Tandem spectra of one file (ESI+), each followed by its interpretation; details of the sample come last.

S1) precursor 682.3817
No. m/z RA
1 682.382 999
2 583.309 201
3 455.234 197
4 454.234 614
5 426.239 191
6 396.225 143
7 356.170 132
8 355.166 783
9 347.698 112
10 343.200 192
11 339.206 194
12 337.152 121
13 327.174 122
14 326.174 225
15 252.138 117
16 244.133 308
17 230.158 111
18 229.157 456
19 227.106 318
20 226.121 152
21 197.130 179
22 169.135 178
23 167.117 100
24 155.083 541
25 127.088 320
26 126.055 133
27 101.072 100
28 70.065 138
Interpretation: Fragments with one fitting formula: 127.088 C6H11N2O+, 101.072 C4H9N2O+, 70.065 C4H8N+. Often a marker: 70.065 (proline immonium); isomers are possible. Eluted at 184 s.

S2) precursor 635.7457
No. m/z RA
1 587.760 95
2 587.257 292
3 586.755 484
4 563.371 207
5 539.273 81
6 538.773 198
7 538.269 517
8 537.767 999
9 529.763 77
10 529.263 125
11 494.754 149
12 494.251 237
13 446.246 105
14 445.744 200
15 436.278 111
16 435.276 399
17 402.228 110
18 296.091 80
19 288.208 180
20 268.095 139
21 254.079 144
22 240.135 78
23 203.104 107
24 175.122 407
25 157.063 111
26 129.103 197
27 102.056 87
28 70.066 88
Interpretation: Losses from the precursor: H3PO4 to 537.767. Fragments with one fitting formula: 102.056 C4H8NO2+, 70.066 C4H8N+. Eluted at 185 s.

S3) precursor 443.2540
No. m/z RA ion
1 230.160 129
2 229.157 999 C11H21N2O3+
3 215.105 23
4 188.112 31
5 187.110 396 C8H15N2O3+
6 183.151 32
7 169.099 21
8 142.087 108 C7H12NO2+
9 127.088 45 C6H11N2O+
10 72.082 23
11 70.066 183 C4H8N+
Interpretation: Ion C20H35N4O7+, likely [M+H]+ of C20H34N4O7; structure open. This scan alone may not settle the call. Confidence 0.81. Eluted at 187 s.

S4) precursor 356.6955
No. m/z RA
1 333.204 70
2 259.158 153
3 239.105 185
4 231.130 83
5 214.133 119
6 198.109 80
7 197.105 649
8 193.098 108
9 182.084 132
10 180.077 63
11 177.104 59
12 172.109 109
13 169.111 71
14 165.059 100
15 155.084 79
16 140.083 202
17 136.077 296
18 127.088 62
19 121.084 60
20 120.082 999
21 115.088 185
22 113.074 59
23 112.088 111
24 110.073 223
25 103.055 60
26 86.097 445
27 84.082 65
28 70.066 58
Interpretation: Fragments with one fitting formula: 136.077 C8H10NO+, 120.082 C8H10N+, 115.088 C5H11N2O+, 103.055 C8H7+, 86.097 C5H12N+, 84.082 C5H10N+, 70.066 C4H8N+. Often a marker: 136.077 (tyrosine immonium), 120.082 (phenylalanine immonium), 86.097 (leucine or isoleucine immonium); isomers are possible. Eluted at 187 s.

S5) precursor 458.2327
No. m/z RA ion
1 295.168 36
2 250.165 30
3 249.162 260
4 204.138 20
5 182.082 56 C9H12NO3+
6 165.056 38
7 137.080 119
8 136.077 999 C8H10NO+
9 119.049 24
10 91.055 28
11 86.097 97 C5H12N+
Interpretation: Ion C24H32N3O6+, likely [M+H]+ of C24H31N3O6; structure open. Likely class: Polypeptides. This scan alone may not settle the call. Confidence 0.90. Eluted at 187 s.
Ranked candidates for C24H31N3O6 [M+H]+: Tyr-Leu-Tyr, CC(C)CC(NC(=O)C(N)Cc1ccc(O)cc1)C(=O)NC(Cc1ccc(O)cc1)C(=O)O, p=0.30; not listed, p=0.70

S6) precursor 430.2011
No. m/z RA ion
1 268.139 34
2 267.137 123
3 265.122 36
4 249.124 21
5 238.129 23
6 237.126 188
7 230.083 27
8 221.132 33
9 203.119 21
10 202.088 105 C12H12NO2+
11 193.108 77
12 192.104 491 C11H14NO2+
13 175.089 35
14 174.093 25
15 167.092 32
16 166.088 236 C9H12NO2+
17 147.046 21
18 137.080 96
19 136.077 999 C8H10NO+
20 120.082 160 C8H10N+
21 119.050 67 C8H7O+
22 110.073 41
23 91.056 53 C7H7+
24 74.061 46 C3H8NO+
Interpretation: Tentatively Tyr-Thr-Phe, CC(O)C(NC(=O)C(N)Cc1ccc(O)cc1)C(=O)NC(Cc1ccccc1)C(=O)O or a related isomer (C22H27N3O6, [M+H]+). Likely class: Carboxylic acids and derivatives. This scan alone may not settle the call. Confidence 0.65. Eluted at 190 s.
Ranked candidates for C22H27N3O6 [M+H]+: Tyr-Thr-Phe, CC(O)C(NC(=O)C(N)Cc1ccc(O)cc1)C(=O)NC(Cc1ccccc1)C(=O)O, p=0.65; not listed, p=0.35

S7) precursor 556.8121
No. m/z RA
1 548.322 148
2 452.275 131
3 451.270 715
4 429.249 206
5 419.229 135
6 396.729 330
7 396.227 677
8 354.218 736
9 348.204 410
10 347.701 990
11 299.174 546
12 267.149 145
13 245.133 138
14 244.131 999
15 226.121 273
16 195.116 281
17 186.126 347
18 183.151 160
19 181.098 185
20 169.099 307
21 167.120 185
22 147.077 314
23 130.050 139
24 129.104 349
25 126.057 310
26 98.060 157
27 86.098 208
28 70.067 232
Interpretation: Fragments with one fitting formula: 167.120 C9H15N2O+, 86.098 C5H12N+, 70.067 C4H8N+. Often a marker: 86.098 (leucine or isoleucine immonium), 70.067 (proline immonium); isomers are possible. Eluted at 190 s.

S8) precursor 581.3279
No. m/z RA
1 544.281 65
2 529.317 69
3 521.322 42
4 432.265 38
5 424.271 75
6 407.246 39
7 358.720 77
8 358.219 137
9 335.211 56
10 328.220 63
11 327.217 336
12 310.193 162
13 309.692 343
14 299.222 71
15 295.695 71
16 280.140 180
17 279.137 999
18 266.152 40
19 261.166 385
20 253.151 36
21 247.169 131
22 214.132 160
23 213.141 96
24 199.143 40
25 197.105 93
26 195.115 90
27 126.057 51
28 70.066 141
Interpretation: Fragments with one fitting formula: 126.057 C6H8NO2+, 70.066 C4H8N+. Eluted at 192 s.

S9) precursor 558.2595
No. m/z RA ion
1 540.252 222 C27H34N5O7+ (H2O lost)
2 451.270 130 C26H35N4O3+ (CHNO5 lost)
3 396.225 147 C18H30N5O5+ (C9H6O3 lost)
4 393.179 158
5 376.153 167
6 375.170 124
7 354.217 169
8 347.701 192
9 299.174 132
10 292.133 188 C19H18NO2+
11 275.107 199 C19H15O2+
12 274.120 338 C14H16N3O3+
13 267.137 330
14 265.127 128
15 264.137 730
16 249.124 124 C13H17N2O3+
17 248.113 140
18 247.110 999 C13H15N2O3+
19 246.126 804 C13H16N3O2+
20 244.131 259 C10H18N3O4+
21 237.126 152
22 219.114 218 C12H15N2O2+
23 202.089 273 C12H12NO2+
24 186.126 125
25 166.088 324
26 136.077 607 C8H10NO+
27 120.082 225 C8H10N+
28 84.046 107
Interpretation: Ion C27H36N5O8+, likely [M+H]+ of C27H35N5O8; structure open. This scan alone may not settle the call. Confidence 0.89. Eluted at 192 s.
Ranked candidates for C27H35N5O8 [M+H]+: CC(O)C(NC(=O)C(Cc1ccc(O)cc1)NC(=O)C(N)CCC(N)=O)C(=O)NC(Cc1ccccc1)C(=O)O (in silico), p=0.19; not listed, p=0.81

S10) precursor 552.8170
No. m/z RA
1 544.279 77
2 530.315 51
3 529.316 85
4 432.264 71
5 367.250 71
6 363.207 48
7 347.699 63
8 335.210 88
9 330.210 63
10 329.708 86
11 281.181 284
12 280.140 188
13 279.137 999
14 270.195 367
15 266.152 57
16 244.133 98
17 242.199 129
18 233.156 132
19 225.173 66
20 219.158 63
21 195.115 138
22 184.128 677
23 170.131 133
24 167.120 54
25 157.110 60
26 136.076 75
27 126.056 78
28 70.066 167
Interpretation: Fragments with one fitting formula: 126.056 C6H8NO2+, 70.066 C4H8N+. Often a marker: 70.066 (proline immonium); isomers are possible. Eluted at 192 s.

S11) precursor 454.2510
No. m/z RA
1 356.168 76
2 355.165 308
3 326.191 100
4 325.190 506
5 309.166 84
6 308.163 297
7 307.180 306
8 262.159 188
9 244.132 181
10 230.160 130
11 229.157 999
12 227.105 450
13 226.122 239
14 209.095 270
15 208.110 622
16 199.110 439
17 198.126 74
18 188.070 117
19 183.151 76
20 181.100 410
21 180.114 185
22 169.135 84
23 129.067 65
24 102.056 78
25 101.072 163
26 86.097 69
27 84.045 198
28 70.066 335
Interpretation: Fragments with one fitting formula: 102.056 C4H8NO2+, 101.072 C4H9N2O+, 86.097 C5H12N+, 84.045 C4H6NO+, 70.066 C4H8N+. Often a marker: 84.045 (glutamate or glutamine fragment), 70.066 (proline immonium); isomers are possible. Eluted at 193 s.

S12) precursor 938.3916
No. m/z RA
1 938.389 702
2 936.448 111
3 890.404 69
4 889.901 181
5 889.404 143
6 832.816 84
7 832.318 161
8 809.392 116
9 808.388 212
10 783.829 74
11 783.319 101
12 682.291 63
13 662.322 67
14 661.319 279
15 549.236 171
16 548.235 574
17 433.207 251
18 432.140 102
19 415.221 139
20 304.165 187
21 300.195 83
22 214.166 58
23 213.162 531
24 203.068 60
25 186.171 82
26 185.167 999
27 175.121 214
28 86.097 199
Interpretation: Fragments with one fitting formula: 86.097 C5H12N+. Often a marker: 86.097 (leucine or isoleucine immonium); isomers are possible. Eluted at 194 s.

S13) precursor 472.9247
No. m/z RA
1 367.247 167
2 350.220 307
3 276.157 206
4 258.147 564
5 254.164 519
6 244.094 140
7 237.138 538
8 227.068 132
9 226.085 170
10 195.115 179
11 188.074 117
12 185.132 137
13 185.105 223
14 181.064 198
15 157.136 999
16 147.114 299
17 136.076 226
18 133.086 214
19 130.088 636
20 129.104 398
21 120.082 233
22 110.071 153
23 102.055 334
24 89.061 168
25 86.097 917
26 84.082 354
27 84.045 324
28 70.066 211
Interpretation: Fragments with one fitting formula: 130.088 C6H12NO2+, 120.082 C8H10N+, 102.055 C4H8NO2+, 89.061 C4H9O2+, 86.097 C5H12N+, 84.082 C5H10N+, 84.045 C4H6NO+, 70.066 C4H8N+. Often a marker: 120.082 (phenylalanine immonium), 89.061 (polyethylene glycol unit), 86.097 (leucine or isoleucine immonium); isomers are possible. Eluted at 195 s.

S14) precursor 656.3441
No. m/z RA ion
1 656.344 371 precursor
2 586.309 182
3 585.308 489 C29H41N6O7+ (C3H5NO lost)
4 544.279 119 C27H38N5O7+ (C5H8N2O lost)
5 519.299 122
6 488.251 161
7 435.757 118
8 435.256 229
9 395.215 135
10 394.211 651
11 387.231 171
12 386.731 411
13 366.216 185
14 338.705 122
15 338.205 225 C12H28N5O6+
16 323.174 345
17 283.179 185
18 280.139 164
19 279.136 999
20 266.152 200
21 263.141 405 C14H19N2O3+
22 226.120 376
23 202.085 149 C8H8N7+
24 195.116 108 C15H15+
25 169.099 565 C8H13N2O2+
26 141.104 307 C7H13N2O+
27 136.077 164 C8H10NO+
28 70.067 113 C4H8N+
Interpretation: Ion C32H46N7O8+, likely [M+H]+ of C32H45N7O8; structure open. This scan alone may not settle the call. Confidence 0.75. Eluted at 196 s.
Ranked candidates for C32H45N7O8 [M+H]+: CC(N)C(=O)N1CCCC1C(=O)N1CCCC1C(=O)NC(CCC(N)=O)C(=O)N1CCCC1C(=O)NC(Cc1ccccc1)C(=O)O (in silico), p=0.16; not listed, p=0.84

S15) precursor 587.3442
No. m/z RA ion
1 587.343 200 precursor
2 498.300 298
3 470.300 157 C22H40N5O6+ (C4H7NO3 lost)
4 385.210 412 C17H29N4O6+
5 368.201 120
6 367.200 348
7 357.217 235 C16H29N4O5+
8 349.188 174
9 339.205 136
10 298.179 130
11 273.132 94
12 272.125 706 C11H18N3O5+
13 255.121 161
14 254.115 999 C11H16N3O4+
15 201.126 180 C9H17N2O3+
16 199.183 109
17 187.109 95 C8H15N2O3+
18 185.094 826 C8H13N2O3+
19 173.130 164 C8H17N2O2+
20 169.100 150
21 167.086 111 C13H11+
22 158.101 118
23 157.098 376 C7H13N2O2+
24 141.103 202 C7H13N2O+
25 127.088 130 C6H11N2O+
26 110.072 135 C5H8N3+
27 86.097 104 C5H12N+
28 70.065 144 C4H8N+
Interpretation: Ion C26H47N6O9+, likely [M+H]+ of C26H46N6O9; structure open. Likely class: Polypeptides. This scan alone may not settle the call. Confidence 0.88. Eluted at 196 s.

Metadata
Sample origin: Homo sapiens
Mass spectrometer: maXis
Sample metadata: material: saliva; method: Vials; time: time point 4; extract: methanol
Project: SEED - Saliva Metabolomics
Keywords: SEED, Saliva
Repository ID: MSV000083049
